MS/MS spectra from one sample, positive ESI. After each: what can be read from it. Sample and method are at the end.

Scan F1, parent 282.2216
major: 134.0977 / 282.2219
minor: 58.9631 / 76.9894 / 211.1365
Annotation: C20H28N+; most likely C20H27N as [M+H]+. No structure assigned. Retention 466 s.
Annotated peaks: 134.0977: C9H12N+; 211.1365: C15H17N+•; 282.2219: C20H28N+ precursor

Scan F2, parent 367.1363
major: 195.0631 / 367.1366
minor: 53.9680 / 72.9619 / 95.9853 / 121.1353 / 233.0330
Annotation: Ion formula probably C16H24NaO8+. Retention 467 s.
Annotated peaks: 195.0631: C8H12NaO4+; 367.1366: C16H24NaO8+ precursor

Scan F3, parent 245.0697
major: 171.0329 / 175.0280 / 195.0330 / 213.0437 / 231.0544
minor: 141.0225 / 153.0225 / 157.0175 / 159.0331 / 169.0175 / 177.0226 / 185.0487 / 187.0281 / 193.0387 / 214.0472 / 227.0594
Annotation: C10H14ClN2O3+; most likely C10H13ClN2O3 as [M+H]+. No structure assigned. Retention 474 s.
Annotated peaks: 141.0225: C6H6ClN2+; 153.0225: C7H6ClN2+; 157.0175: C6H6ClN2O+; 159.0331: C6H8ClN2O+; 169.0175: C7H6ClN2O+; 171.0329: C7H8ClN2O+; 175.0280: C6H8ClN2O2+; 185.0487: C8H10ClN2O+; 187.0281: C7H8ClN2O2+; 193.0387: C6H10ClN2O3+; 195.0330: C9H8ClN2O+; 213.0437: C9H10ClN2O2+; 227.0594: C10H12ClN2O2+; 231.0544: C9H12ClN2O3+

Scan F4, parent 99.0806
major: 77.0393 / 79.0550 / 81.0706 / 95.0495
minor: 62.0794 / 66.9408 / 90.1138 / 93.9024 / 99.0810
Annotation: C6H11O+; most likely C6H10O as [M+H]+. No structure assigned. Retention 468 s.

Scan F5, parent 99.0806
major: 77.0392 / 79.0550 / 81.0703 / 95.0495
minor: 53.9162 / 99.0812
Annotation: C6H11O+; most likely C6H10O as [M+H]+. No structure assigned. Retention 472 s.

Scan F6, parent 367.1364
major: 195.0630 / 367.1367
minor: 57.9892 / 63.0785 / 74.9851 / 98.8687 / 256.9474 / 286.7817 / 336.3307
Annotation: Ion formula probably C16H24NaO8+. This scan alone may not settle the call. Retention 471 s.

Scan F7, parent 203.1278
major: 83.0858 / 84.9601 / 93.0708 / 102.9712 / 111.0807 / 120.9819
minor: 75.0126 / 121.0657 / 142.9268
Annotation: Ion formula probably C10H19O4+. Retention 474 s.
Candidates, with the chance of each: methyl 7-acetyloxyheptanoate, COC(=O)CCCCCCOC(C)=O as [M+H]+, p=0.06; O=C(CCCCCCO)OCC(O)CO as [M+H-H2O]+ (in silico), p=0.04; Dimethyl suberate, COC(=O)CCCCCCC(=O)OC as [M+H]+, p=0.03; not listed, p=0.87
Annotated peaks: 83.0858: C6H11+; 93.0708: C7H9+; 111.0807: C7H11O+; 121.0657: C8H9O+

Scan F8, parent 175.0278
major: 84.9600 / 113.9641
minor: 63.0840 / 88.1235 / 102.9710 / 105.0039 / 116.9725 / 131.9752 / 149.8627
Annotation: Reads as inorganic or metal-containing ion. Retention 466 s.

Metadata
MS platform: Thermo Fusion
This injection: material: metabolite standards; run type: standard
Project: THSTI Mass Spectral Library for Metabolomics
